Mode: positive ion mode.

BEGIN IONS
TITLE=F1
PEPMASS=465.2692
86.0970 737 C5H12N+
110.0700 239 C5H8N3+
120.0810 796 C8H10N+
136.0769 274
143.1175 999 C7H15N2O+
166.0863 340 C9H12NO2+
173.1292 258
182.0774 352 C4H12N3O5+
201.1216 488
215.1379 234 C10H19N2O3+
END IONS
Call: Tentative composition C23H37N4O6+. Estimated probability 0.57. Elutes at 3.7 min.

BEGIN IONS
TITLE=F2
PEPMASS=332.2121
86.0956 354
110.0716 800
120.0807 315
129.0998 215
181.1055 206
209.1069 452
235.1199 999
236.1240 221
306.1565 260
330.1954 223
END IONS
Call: Low-mass fragments fit 120.0807 C8H10N+. Often a marker: 120.0807 (phenylalanine immonium); isomers are possible. Elutes at 3.6 min.

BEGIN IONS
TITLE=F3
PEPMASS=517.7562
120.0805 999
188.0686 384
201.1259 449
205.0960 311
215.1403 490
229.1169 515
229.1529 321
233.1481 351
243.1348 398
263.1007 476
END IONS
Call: Low-mass fragments fit 120.0805 C8H10N+. Often a marker: 120.0805 (phenylalanine immonium); isomers are possible. Elutes at 3.7 min.

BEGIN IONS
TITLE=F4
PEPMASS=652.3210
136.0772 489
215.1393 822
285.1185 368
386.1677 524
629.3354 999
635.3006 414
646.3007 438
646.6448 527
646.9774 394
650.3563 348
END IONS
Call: Unknown. Elutes at 3.7 min.

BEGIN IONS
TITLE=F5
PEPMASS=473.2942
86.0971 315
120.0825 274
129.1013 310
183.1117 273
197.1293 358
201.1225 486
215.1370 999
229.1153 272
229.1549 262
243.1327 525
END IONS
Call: Tentative composition C22H41N4O7+. A better scan would help confirm this. Elutes at 3.7 min.

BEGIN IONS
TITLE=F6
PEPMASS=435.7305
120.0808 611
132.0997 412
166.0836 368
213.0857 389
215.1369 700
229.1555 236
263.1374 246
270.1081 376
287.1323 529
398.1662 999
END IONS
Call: Low-mass fragments fit 120.0808 C8H10N+. Often a marker: 120.0808 (phenylalanine immonium); isomers are possible. Elutes at 3.7 min.

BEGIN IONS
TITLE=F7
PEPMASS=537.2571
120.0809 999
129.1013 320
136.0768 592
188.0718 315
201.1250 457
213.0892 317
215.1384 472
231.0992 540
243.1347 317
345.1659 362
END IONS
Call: Unknown. Elutes at 3.7 min.

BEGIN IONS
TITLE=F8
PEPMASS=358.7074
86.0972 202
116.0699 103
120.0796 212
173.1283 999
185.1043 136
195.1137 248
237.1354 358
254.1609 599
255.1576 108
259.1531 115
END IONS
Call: Low-mass fragments fit 116.0699 C5H10NO2+. Elutes at 3.7 min.

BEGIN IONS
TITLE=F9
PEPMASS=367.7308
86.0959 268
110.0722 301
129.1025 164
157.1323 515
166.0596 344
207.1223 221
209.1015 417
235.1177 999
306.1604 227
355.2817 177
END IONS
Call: Low-mass fragments fit 86.0959 C5H12N+. Often a marker: 86.0959 (leucine or isoleucine immonium); isomers are possible. Elutes at 3.7 min.

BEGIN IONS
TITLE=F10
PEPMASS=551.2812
113.0699 194 C5H9N2O+
115.0868 138 C5H11N2O+
120.0803 258 C8H10N+
166.0865 151 C9H12NO2+
201.1227 999 C9H17N2O3+
202.1247 139
229.1168 299 C10H17N2O4+
289.1172 124 C15H17N2O4+
306.1436 297 C15H20N3O4+
369.1753 122 C16H25N4O6+
END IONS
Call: C25H39N6O8+; most likely C25H38N6O8 as [M+H]+. No structure assigned. Estimated probability 0.81. Elutes at 3.7 min.

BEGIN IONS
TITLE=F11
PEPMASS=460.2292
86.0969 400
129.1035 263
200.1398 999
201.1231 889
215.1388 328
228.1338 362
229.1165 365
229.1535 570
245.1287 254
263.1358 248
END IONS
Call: No annotation. Elutes at 3.7 min.

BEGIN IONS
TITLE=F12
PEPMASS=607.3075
120.0809 999 C8H10N+
157.1348 543
177.1035 822
185.1272 576 C9H17N2O2+
201.0861 994 C8H13N2O4+
201.1208 440
205.0949 804 C9H11N5O+•
242.1508 905
249.1229 515 C13H17N2O3+
330.1369 451
END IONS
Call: C28H43N6O9+; most likely C28H42N6O9 as [M+H]+. No structure assigned. A better scan would help confirm this. Estimated probability 0.71. Elutes at 3.6 min.

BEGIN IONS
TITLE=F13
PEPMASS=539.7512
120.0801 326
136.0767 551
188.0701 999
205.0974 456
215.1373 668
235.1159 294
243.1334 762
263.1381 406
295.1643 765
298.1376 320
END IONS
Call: Low-mass fragments fit 120.0801 C8H10N+. Often a marker: 120.0801 (phenylalanine immonium); isomers are possible. Elutes at 3.7 min.

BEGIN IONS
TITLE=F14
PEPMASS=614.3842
157.1324 416 C8H17N2O+
185.1280 246 C9H17N2O2+
200.1021 294 C8H14N3O3+
299.1707 260 C13H23N4O4+
313.1870 999
314.1870 229 C20H26O3+•
341.1817 189 C15H25N4O5+
384.2231 901 C17H30N5O5+
385.2259 184
412.2587 179
END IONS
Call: [M+H]+ of C28H51N7O8; a weak lead is CCC(C)C(NC(=O)C(NC(=O)C(C)NC(=O)C(C)N)C(C)C)C(=O)NC(CCC(N)=O)C(=O)NC(CC(C)C)C(=O)O or something close to it. Estimated probability 0.51. Elutes at 3.7 min.

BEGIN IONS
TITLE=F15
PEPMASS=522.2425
120.0807 430 C8H10N+
127.0861 603 C6H11N2O+
143.1179 656 C7H15N2O+
150.0576 198 C5H12NO2S+
159.0907 176 C10H11N2+
175.0903 776 C7H15N2OS+
201.1212 199
203.0847 952
244.0906 234 C15H16OS+•
260.1046 999
END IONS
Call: Tentative composition C21H40N5O6S2+. Estimated probability 0.69. Elutes at 3.6 min.

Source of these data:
Organism or sample type: Homo sapiens
Instrument: maXis
Method: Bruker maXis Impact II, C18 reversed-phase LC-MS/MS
Extract: ethyl acetate and methanol
Clinical group: cystic fibrosis
Material: sputum
Study: Longitudinal CF Sputum Samples
